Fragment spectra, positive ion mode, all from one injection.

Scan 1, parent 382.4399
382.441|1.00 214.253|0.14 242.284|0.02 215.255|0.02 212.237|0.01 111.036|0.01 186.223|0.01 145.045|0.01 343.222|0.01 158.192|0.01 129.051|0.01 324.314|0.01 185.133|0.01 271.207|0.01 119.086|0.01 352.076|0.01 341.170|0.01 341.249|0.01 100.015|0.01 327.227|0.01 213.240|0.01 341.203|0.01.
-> Likely Didodecyl-dimethylammonium, CCCCCCCCCCCC[N+](C)(C)CCCCCCCCCCCC or a close isomer (C26H56N, [M]+). Likely class: Organonitrogen compounds. It comes off at 167 s.
Peak formulas, by exact mass: 382.441 C26H56N+ precursor; 242.284 C16H36N+; 214.253 C14H32N+; 212.237 C14H30N+; 186.223 C12H28N+; 158.192 C10H24N+
Ranked candidates for C26H56N [M]+: Didodecyl-dimethylammonium, CCCCCCCCCCCC[N+](C)(C)CCCCCCCCCCCC: 43%; not listed: 57%

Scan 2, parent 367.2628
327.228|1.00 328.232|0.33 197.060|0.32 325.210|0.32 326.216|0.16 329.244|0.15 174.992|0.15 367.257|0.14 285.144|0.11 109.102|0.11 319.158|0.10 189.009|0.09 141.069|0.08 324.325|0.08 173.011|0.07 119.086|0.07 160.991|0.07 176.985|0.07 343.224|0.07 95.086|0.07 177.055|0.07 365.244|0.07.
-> Tentative composition C25H35O2+. This spectrum alone may not be enough to confirm it. Some main peaks are unassigned, so the spectrum may be mixed. It comes off at 170 s.

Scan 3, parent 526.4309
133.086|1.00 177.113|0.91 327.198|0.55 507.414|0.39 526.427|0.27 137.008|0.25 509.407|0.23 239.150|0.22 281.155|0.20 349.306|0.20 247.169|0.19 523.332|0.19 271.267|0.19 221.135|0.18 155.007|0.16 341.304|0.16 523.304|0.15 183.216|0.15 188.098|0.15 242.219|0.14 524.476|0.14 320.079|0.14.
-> Neutral losses: NH3 to 509.407. It comes off at 172 s.

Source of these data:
Organism: Homo sapiens
Mass spectrometer: maXis
Study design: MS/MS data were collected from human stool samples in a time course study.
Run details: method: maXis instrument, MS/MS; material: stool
Dataset: Human Stool Study from Human Stool
MassIVE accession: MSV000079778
